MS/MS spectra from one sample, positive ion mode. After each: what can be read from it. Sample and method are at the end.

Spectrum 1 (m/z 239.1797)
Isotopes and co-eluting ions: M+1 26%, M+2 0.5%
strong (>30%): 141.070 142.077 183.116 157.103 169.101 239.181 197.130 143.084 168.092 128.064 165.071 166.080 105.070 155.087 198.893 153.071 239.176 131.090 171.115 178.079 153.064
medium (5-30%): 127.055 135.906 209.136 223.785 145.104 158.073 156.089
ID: Best ion formula, uncertain: C18H23+. Much of the strong signal is not assigned to this ion. tR 4.8 min. CE 15.

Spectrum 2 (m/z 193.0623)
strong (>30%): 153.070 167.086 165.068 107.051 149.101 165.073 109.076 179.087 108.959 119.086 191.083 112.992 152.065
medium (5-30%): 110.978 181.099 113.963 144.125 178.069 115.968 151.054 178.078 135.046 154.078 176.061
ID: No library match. No confident formula. Mass differences fit CO to 165.068. tR 4.8 min. CE 15.

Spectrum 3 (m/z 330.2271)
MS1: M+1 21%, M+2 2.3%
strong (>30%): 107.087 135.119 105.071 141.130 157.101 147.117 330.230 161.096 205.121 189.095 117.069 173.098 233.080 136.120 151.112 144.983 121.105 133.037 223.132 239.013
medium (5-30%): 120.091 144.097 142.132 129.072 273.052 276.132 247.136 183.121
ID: Best ion formula, uncertain: C17H32NO5+. This scan alone may not settle the call. Much of the strong signal is not assigned to this ion. tR 4.8 min. CE 15.

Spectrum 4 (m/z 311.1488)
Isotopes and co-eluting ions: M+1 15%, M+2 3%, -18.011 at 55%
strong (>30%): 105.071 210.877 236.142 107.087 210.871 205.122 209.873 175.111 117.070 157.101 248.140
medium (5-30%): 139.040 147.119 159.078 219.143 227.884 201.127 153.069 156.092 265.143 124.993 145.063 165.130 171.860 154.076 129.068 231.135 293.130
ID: The ion is C16H23O6+. Much of the strong signal is not assigned to this ion. tR 4.8 min. CE 15.

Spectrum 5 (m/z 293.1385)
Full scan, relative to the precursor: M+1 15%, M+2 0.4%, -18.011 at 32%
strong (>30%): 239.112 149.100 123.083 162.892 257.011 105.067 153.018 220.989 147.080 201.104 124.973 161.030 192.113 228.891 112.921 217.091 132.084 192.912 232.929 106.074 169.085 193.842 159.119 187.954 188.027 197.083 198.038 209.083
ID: The ion is C16H21O5+. Another ion of the same compound would help confirm this. Much of the strong signal is not assigned to this ion. tR 4.9 min. CE 15.

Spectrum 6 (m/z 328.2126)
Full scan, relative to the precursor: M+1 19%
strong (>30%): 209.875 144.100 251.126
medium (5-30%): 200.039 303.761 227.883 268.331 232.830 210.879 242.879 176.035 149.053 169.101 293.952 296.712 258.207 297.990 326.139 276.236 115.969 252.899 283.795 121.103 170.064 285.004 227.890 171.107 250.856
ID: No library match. No confident formula. tR 4.9 min. CE 15.

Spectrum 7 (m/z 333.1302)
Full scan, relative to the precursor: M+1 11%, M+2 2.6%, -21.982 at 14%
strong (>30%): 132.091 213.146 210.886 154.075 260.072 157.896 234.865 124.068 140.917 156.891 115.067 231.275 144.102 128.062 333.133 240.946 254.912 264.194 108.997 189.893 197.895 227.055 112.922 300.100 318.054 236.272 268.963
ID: The ion is C16H22NaO6+. Another ion of the same compound would help confirm this. Much of the strong signal is not assigned to this ion. tR 4.9 min. CE 15.

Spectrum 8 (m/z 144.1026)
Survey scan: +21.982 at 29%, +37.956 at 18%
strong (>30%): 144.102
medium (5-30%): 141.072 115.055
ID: The ion is C7H14NO2+. This scan alone may not settle the call. tR 4.9 min. CE 15.

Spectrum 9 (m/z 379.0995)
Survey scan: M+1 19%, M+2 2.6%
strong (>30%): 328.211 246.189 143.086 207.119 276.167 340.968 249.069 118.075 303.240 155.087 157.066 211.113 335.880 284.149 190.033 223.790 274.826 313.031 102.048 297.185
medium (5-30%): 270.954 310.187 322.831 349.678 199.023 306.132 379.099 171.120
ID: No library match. No confident formula. Low-mass fragments fit 155.087 C12H11+, 143.086 C11H11+. tR 5.0 min. CE 15.

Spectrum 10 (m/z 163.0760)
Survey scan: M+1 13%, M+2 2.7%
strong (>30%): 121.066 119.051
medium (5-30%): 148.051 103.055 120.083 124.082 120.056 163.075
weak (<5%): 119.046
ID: Best ion formula, uncertain: C10H11O2+. Confidence 0.86. tR 5.0 min. CE 15.
Annotated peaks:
  103.055 = C8H7+ (loss of C2H4O2)
  121.066 = C8H9O+ (loss of C2H2O)
  163.075 = C10H11O2+ (precursor)
Candidates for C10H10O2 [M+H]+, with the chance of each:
  tricyclo[5.2.1.04,10]dec-5-ene-2,9-dione, O=C1CC2C=CC3CC(=O)C1C23: 20%
  5-methyl-3,4-dihydrochromen-2-one, Cc1cccc2c1CCC(=O)O2: 6%
  (6-ethynylcyclohexa-1,5-dien-1-yl) acetate, C#CC1=CCCC=C1OC(C)=O: 3%
  not listed: 71%

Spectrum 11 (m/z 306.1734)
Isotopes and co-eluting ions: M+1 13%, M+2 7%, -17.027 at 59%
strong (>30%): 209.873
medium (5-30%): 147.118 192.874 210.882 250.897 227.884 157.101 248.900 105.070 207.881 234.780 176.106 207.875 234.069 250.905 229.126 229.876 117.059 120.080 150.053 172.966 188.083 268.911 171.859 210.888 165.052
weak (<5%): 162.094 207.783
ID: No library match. No confident formula. Low-mass fragments fit 147.118 C11H15+, 105.070 C8H9+. tR 5.0 min. CE 15.

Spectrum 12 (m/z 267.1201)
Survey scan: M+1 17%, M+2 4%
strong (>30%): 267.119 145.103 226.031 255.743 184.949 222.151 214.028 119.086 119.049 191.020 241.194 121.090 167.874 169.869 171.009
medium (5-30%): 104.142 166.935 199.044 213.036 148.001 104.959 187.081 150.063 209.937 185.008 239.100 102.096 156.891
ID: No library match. No confident formula. tR 5.1 min. CE 15.

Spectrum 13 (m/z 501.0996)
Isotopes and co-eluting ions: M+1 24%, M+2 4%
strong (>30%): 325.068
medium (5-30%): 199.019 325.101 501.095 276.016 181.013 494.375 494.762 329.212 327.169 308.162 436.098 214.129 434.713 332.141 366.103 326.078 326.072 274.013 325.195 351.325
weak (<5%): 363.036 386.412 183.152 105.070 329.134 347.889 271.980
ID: Best ion formula, uncertain: C22H22NaO12+. Confidence 0.88. tR 5.2 min. CE 15.
Annotated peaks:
  105.070 = C8H9+
  325.068 = C16H14NaO6+

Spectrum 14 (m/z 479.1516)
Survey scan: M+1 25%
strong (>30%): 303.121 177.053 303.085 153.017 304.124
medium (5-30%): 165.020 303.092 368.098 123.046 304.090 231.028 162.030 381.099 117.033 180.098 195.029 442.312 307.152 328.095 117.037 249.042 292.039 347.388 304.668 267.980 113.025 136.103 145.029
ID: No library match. No confident formula. Mass differences fit C6H8O6 to 303.121. Low-mass fragments fit 113.025 C5H5O3+. tR 5.2 min. CE 15.

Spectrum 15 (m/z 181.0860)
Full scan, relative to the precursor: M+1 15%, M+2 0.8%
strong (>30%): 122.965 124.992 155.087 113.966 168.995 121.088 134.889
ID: The ion is C10H13O3+. This scan alone may not settle the call. Much of the strong signal is not assigned to this ion. tR 5.3 min. CE 15.

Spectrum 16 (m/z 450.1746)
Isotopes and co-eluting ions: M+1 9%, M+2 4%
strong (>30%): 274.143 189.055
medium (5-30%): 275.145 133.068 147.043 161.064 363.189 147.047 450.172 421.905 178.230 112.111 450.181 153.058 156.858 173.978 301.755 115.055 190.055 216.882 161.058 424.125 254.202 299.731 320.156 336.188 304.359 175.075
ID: Best ion formula, uncertain: C22H28NO9+. This scan alone may not settle the call. Confidence 0.74. tR 5.3 min. CE 15.
Annotated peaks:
  115.055 = C9H7+
  175.075 = C11H11O2+
  189.055 = C11H9O3+
  274.143 = C16H20NO3+
  450.172 = C22H28NO9+ (precursor)
  450.181 = C22H28NO9+ (precursor)
Candidates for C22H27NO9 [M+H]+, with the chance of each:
  O=C(O)C1OC(Oc2cc(C=CC=CC(=O)N3CCCCC3)ccc2O)C(O)C(O)C1O: 9%
  O=C(O)C1OC(Oc2ccc3c4c2OC2C(O)CCC5C(C3)NCCC452)C(O)C(O)C1O: 3%
  not listed: 88%

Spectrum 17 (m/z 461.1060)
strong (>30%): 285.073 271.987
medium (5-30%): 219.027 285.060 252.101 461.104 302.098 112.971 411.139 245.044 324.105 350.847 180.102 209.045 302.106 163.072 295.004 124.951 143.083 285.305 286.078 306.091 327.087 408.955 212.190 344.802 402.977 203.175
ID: Best ion formula, uncertain: C22H21O11+. This scan alone may not settle the call. Much of the strong signal is not assigned to this ion. tR 5.3 min. CE 15.

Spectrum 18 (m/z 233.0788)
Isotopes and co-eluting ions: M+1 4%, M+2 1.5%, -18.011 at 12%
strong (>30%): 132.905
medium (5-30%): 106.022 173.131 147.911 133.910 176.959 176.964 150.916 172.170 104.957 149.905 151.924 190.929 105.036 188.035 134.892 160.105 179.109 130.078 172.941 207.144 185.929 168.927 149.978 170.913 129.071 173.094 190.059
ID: Likely inorganic or metal-containing ion. This scan alone may not settle the call. Confidence 0.78. tR 5.4 min. CE 15.

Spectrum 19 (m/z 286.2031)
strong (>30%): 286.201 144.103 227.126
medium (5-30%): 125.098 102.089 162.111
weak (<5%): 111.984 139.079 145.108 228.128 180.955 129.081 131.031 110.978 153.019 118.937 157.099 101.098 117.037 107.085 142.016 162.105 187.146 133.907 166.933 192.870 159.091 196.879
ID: Best ion formula, uncertain: C15H28NO4+. This scan alone may not settle the call. Confidence 0.79. The spectrum may be mixed. tR 5.4 min. CE 15.
Annotated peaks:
  144.103 = C7H14NO2+
  227.126 = C12H19O4+ (loss of C3H9N)
  286.201 = C15H28NO4+ (precursor)

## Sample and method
Instrument: Waters SYNAPT G2-S
